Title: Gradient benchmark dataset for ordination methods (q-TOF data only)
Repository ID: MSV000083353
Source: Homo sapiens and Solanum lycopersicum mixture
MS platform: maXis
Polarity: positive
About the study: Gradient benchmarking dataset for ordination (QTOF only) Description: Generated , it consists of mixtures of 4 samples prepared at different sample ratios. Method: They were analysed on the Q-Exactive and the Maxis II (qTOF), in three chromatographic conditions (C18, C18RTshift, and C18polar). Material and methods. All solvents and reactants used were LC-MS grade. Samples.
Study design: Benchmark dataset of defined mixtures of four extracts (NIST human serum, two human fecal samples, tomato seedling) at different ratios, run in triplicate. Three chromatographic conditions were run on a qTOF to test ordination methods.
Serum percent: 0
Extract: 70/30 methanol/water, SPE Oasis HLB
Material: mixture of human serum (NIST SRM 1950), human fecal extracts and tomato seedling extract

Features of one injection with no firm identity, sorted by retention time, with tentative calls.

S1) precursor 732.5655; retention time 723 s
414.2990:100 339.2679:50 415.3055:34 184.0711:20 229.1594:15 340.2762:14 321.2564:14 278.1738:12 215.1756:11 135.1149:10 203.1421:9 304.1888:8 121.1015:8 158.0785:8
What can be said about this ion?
Tentatively the lipid HexCer 34:1;O4 (C40H77NO10, [M+H]+). A better scan would help confirm this. Confidence 0.68.
Assigned peaks: 415.3055 C23H43O6+ | 339.2679 C24H35O+ | 321.2564 C24H33+ | 304.1888 C18H26NO3+ | 278.1738 C16H24NO3+ | 229.1594 C16H21O+ | 203.1421 C14H19O+ | 135.1149 C10H15+ | 121.1015 C9H13+

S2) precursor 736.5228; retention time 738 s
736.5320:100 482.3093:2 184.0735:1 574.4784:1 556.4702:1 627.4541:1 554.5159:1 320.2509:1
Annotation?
Ion formula probably C42H75NO7P+. A better scan would help confirm this. Confidence 0.66.
Assigned peaks: 736.5320 precursor | 554.5159 C34H68NO4+

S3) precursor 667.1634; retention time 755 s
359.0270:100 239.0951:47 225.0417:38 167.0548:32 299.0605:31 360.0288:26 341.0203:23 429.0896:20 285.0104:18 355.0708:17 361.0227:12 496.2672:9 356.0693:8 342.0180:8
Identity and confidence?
Reads as siloxane background ion. Confidence 0.95.

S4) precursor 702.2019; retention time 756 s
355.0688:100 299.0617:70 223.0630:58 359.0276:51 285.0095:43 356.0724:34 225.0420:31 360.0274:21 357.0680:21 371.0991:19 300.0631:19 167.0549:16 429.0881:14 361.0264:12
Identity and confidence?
Reads as siloxane background ion. Confidence 0.95.

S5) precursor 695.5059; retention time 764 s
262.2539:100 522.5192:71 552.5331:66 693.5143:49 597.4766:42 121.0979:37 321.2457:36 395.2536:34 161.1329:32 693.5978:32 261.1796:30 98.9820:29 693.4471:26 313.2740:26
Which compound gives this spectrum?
Ion formula probably C40H71O9+. Another ion of the same compound would help confirm this.

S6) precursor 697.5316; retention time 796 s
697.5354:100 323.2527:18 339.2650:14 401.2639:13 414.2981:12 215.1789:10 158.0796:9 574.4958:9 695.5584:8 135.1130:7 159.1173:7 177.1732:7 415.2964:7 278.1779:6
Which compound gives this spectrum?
Likely formula C42H74O6 ([M+Na]+, ion C42H74NaO6+). Class: Steroids and steroid derivatives. Another ion of the same compound would help confirm this. Confidence 0.80.
Assigned peaks: 697.5354 precursor | 323.2527 C18H36NaO3+ | 159.1173 C12H15+

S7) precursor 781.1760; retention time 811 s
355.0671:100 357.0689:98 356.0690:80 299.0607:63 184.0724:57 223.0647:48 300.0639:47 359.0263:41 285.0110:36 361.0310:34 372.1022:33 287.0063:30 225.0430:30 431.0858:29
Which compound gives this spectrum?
Reads as siloxane background ion. Confidence 0.95.

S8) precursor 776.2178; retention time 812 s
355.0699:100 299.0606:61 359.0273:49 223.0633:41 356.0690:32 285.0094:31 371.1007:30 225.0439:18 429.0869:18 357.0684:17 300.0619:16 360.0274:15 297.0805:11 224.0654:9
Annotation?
Reads as siloxane background ion. Confidence 0.95.
